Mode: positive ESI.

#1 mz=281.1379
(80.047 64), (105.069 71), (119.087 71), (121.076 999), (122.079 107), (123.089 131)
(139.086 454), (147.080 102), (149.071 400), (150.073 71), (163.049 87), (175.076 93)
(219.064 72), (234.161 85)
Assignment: Ion formula C15H21O5+; adduct and structure open. This ion alone may not settle the call. Some main peaks are unassigned, so the spectrum may be mixed. It comes off at 3.1 min.

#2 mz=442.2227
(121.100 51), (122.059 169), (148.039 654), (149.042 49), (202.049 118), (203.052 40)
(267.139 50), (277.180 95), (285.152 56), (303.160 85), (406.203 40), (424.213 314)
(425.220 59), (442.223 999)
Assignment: Ion C25H32NO6+, likely [M+H]+ of C25H31NO6; structure open. Likely class: Steroids and steroid derivatives. It comes off at 3.0 min.
Peaks:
  122.059: C7H8NO+
  148.039: C8H6NO2+
  202.049: C11H8NO3+
  277.180: C20H23N+•
  303.160: C21H21NO+•
  442.223: C25H32NO6+ (precursor)
Ranked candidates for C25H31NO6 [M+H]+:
  CC(=O)OC1CC(C(C)C)C(C)(C)C2C(O)c3c(cc(-c4cccnc4)oc3=O)OC12C 30%
  CC1CC2CC(O)C3(C)Oc4cc(-c5cccnc5)oc(=O)c4C(O)C3C2(C)CCC1O 8%
  COC1CC2C(C)C(O)CCC2(C)C2C(O)c3c(cc(-c4cccnc4)oc3=O)OC12C 6%
  CC1(C)C(O)CCC2(C)C1CC(O)C1(C)Oc3cc(-c4cccnc4)oc(=O)c3C(O)C21 (in silico) 3%
  none of these 53%

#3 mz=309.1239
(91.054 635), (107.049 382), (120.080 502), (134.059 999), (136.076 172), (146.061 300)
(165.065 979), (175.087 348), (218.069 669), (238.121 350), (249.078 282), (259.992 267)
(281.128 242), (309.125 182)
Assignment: Precursor loses CO to 281.128. Fragments with one fitting formula: 136.076 C8H10NO+, 120.080 C8H10N+, 107.049 C7H7O+, 91.054 C7H7+. It comes off at 3.1 min.

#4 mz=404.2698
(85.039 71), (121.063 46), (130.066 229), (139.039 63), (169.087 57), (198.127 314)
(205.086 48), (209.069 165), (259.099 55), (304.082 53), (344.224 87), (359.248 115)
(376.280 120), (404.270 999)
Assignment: Precursor loses CH3NO to 359.248. Fragments with one fitting formula: 139.039 C7H7O3+, 85.039 C3H5N2O+. It comes off at 3.8 min.

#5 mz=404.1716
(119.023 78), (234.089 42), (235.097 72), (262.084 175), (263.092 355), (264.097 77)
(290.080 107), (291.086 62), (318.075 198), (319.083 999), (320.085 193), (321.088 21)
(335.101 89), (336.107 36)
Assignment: No confident match or formula. It comes off at 3.2 min.

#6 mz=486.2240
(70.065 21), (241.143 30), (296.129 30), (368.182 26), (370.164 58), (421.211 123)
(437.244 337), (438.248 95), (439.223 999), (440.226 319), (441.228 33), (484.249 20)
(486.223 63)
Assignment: Ion formula probably C25H32N3O7+. It comes off at 3.0 min.

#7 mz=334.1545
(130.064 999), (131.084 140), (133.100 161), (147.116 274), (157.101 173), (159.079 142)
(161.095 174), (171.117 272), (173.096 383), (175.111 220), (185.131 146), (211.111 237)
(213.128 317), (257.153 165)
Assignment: Fragments with one fitting formula: 157.101 C12H13+, 147.116 C11H15+, 133.100 C10H13+, 130.064 C9H8N+. It comes off at 3.4 min.

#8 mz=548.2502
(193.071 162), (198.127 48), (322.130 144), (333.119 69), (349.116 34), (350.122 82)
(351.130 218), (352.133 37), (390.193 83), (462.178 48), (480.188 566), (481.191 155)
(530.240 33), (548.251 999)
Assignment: Precursor loses C5H8 to 480.188. It comes off at 3.5 min.

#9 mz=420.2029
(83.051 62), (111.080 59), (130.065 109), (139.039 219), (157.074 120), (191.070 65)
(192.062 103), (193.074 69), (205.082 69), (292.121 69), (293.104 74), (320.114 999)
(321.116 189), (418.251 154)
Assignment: Ion formula probably C23H26N5O3+. It comes off at 3.7 min.
Peaks:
  111.080: C7H11O+
  130.065: C9H8N+
  139.039: C7H7O3+
  191.070: C11H11O3+
Ranked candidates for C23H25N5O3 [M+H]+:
  Roquefortine I, C=CC(C)(C)C12CC3(OC)C(=O)NC(=Cc4cnc[nH]4)C(=O)N3C1Nc1ccccc12 35%
  roquefortine F, C=CC(C)(C)C12CC3C(O)=NC(=Cc4c[nH]cn4)C(=O)N3C1N(OC)c1ccccc12 14%
  none of these 51%

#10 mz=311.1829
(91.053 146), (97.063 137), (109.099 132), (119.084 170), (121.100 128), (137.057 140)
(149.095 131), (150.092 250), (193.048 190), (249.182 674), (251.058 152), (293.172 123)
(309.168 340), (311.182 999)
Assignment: Precursor loses H2O to 293.172. Fragments with one fitting formula: 121.100 C9H13+, 91.053 C7H7+. It comes off at 3.1 min.

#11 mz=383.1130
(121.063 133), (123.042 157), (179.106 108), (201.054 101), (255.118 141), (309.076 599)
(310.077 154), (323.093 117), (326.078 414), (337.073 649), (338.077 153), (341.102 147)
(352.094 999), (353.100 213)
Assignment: Ion formula probably C21H19O7+. It comes off at 3.9 min.
Peaks:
  201.054: C12H9O3+
  309.076: C18H13O5+
  326.078: C18H14O6+•
  341.102: C19H17O6+
  352.094: C20H16O6+•

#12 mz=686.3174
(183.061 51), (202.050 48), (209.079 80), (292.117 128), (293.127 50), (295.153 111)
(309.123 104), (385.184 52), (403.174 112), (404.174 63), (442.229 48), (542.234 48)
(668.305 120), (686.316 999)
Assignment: Precursor loses H2O to 668.305. It comes off at 3.1 min.

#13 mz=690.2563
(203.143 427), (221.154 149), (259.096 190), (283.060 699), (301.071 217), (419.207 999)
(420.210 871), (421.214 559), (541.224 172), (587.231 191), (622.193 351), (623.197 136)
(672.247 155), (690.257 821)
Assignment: Formula candidates: C36H41N3O9P+, score 0.21. Precursor loses C5H8 to 622.193. It comes off at 3.9 min.

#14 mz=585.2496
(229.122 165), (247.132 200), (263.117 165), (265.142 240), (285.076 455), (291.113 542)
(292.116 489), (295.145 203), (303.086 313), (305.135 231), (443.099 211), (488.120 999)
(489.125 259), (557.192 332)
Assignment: Ion formula probably C36H33N4O4+. This ion alone may not settle the call. It comes off at 3.5 min.
Peaks:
  229.122: C15H17O2+
  247.132: C15H19O3+
  263.117: C17H15N2O+
  265.142: C15H21O4+
  285.076: C17H9N4O+
  291.113: C18H15N2O2+
  292.116: C13H16N4O4+•
  303.086: C17H11N4O2+
  305.135: C15H19N3O4+•
  443.099: C28H15N2O4+

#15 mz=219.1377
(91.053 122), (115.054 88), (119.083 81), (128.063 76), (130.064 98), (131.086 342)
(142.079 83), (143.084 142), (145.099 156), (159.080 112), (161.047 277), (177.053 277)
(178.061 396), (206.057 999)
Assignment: Ion formula probably C14H19O2+. Some main peaks are unassigned, so the spectrum may be mixed. It comes off at 3.0 min.

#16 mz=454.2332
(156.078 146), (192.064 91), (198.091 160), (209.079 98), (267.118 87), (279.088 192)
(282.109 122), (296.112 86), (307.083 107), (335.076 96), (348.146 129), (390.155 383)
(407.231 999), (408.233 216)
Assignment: Ion formula probably C25H32N3O5+. It comes off at 3.6 min.
Peaks:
  192.064: C10H10NO3+
  198.091: C13H12NO+
  209.079: C11H13O4+
  279.088: C17H13NO3+•
  282.109: C12H16N3O5+
  307.083: C18H13NO4+•
  348.146: C21H20N2O3+•
  390.155: C23H22N2O4+•
Ranked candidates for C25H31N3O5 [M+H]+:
  Citrinalin B, CC1(C)CC(=O)c2c(ccc3c2NC(=O)C32CC3([N+](=O)[O-])CN4CCCC4CC3C2(C)C)O1 39%
  none of these 61%

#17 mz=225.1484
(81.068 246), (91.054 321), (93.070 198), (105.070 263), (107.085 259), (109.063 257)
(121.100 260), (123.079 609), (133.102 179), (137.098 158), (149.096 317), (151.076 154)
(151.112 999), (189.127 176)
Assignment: Ion formula probably C13H21O3+. This spectrum alone may not be enough to confirm it. It comes off at 3.1 min.

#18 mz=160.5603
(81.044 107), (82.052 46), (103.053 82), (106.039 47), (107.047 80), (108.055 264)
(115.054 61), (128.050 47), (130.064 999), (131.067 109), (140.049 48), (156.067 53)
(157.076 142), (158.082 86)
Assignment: Unassigned. It comes off at 3.5 min.

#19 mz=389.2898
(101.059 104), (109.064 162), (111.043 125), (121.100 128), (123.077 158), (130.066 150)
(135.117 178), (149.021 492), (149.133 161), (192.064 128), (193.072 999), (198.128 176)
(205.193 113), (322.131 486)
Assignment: Fragments with one fitting formula: 149.133 C11H17+, 135.117 C10H15+. It comes off at 3.8 min.

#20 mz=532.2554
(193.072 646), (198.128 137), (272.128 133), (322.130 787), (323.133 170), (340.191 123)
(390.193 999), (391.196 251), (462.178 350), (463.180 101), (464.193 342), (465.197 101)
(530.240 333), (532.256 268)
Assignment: Precursor loses C5H8 to 464.193. It comes off at 3.6 min.

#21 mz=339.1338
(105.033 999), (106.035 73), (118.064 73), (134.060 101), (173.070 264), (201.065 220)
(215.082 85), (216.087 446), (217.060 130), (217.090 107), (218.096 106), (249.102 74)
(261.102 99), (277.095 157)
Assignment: Ion C19H19N2O4+, likely [M+H]+ of C19H18N2O4; structure open. It comes off at 3.8 min.
Peaks:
  105.033: C7H5O+
  134.060: C8H8NO+
  173.070: C10H9N2O+
  201.065: C11H9N2O2+
  215.082: C12H11N2O2+
  217.060: C11H9N2O3+
  218.096: C16H12N+
  249.102: C16H13N2O+
  261.102: C17H13N2O+
  277.095: C17H13N2O2+

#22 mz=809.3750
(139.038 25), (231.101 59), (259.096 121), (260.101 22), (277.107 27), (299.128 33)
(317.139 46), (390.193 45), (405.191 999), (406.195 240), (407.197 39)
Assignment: Ion formula probably C44H57O14+. It comes off at 3.7 min.
Peaks:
  231.101: C14H15O3+
  259.096: C15H15O4+
  317.139: C18H21O5+
  405.191: C22H29O7+

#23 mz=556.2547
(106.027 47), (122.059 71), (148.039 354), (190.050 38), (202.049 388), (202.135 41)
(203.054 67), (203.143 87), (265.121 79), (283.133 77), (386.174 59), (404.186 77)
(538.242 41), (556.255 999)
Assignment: Ion C30H38NO9+, likely [M+H]+ of C30H37NO9; structure open. Likely class: Steroids and steroid derivatives. It comes off at 3.8 min.
Peaks:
  148.039: C8H6NO2+
  190.050: C10H8NO3+
  202.049: C11H8NO3+
  202.135: C14H18O+•
  203.143: C14H19O+
  265.121: C18H17O2+
  283.133: C18H19O3+
  538.242: C30H36NO8+
  556.255: C30H38NO9+ (precursor)
Ranked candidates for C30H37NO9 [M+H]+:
  CC(=O)OCC1(C)C(C)CCC2(C)C1CC(OC(=O)CO)C1(C)Oc3cc(-c4cccnc4)oc(=O)c3C(O)C21 10%
  CC(=O)OCC1(C)C(OC(C)=O)CCCCC2C1CC(O)C1(C)Oc3cc(-c4cccnc4)oc(=O)c3C(O)C21 7%
  CCC(=O)OCC1(C)C(OC(C)=O)CCC2(C)C1CC(O)C1(C)Oc3cc(-c4cccnc4)oc(=O)c3C(O)C21 (in silico) 4%
  none of these 79%

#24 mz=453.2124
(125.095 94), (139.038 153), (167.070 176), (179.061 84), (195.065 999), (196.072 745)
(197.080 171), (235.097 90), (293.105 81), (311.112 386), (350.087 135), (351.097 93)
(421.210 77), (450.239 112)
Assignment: Formula candidates: C24H29N4O5+, score 0.42. It comes off at 3.1 min.

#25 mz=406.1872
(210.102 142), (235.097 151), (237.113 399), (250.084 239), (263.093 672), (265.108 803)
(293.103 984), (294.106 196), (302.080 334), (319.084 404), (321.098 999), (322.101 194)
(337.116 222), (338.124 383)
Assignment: Precursor loses C5H8 to 338.124. It comes off at 3.2 min.

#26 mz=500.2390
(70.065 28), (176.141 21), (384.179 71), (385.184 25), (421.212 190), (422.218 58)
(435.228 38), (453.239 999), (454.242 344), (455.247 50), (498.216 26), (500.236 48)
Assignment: Ion formula probably C26H34N3O7+. It comes off at 3.4 min.

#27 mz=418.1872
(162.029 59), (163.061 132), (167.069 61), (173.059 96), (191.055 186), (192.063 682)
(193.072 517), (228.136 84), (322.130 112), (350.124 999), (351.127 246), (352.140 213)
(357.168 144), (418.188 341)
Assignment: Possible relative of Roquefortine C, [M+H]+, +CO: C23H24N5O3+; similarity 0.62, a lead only. Precursor loses C5H8 to 350.124. It comes off at 3.4 min.

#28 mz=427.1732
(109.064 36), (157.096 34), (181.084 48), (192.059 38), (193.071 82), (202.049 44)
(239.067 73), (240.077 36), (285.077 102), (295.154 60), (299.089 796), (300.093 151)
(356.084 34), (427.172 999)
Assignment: [M+Na]+ of C22H28O7; a weak lead is Asteltoxin C, COc1cc(=O)oc(C=CC=CC=CC2OC3OC(C)C(C)(O)C3(C)C2O)c1C or something close to it. It comes off at 3.8 min.
Peaks:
  109.064: C7H9O+
  181.084: C10H13O3+
  239.067: C13H12NaO3+
  295.154: C16H23O5+
  427.172: C22H28NaO7+ (precursor)
Ranked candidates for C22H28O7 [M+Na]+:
  Asteltoxin C, COc1cc(=O)oc(C=CC=CC=CC2OC3OC(C)C(C)(O)C3(C)C2O)c1C 45%
  none of these 55%

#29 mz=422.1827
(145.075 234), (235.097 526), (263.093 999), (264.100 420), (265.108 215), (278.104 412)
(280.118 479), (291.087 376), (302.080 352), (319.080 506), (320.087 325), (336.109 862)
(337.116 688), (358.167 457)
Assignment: Formula candidates: C22H24N5O4+, score 0.16. Precursor loses CH2O2 + H2O to 358.167. Fragments with one fitting formula: 145.075 C9H9N2+. It comes off at 3.1 min.

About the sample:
Organism or sample type: Penicillium expansum
Mass spectrometer: impact HD
Preparation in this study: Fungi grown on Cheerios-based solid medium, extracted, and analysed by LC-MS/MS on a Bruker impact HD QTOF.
Material: fungal culture extract
Medium: Cheerios-based medium
Study: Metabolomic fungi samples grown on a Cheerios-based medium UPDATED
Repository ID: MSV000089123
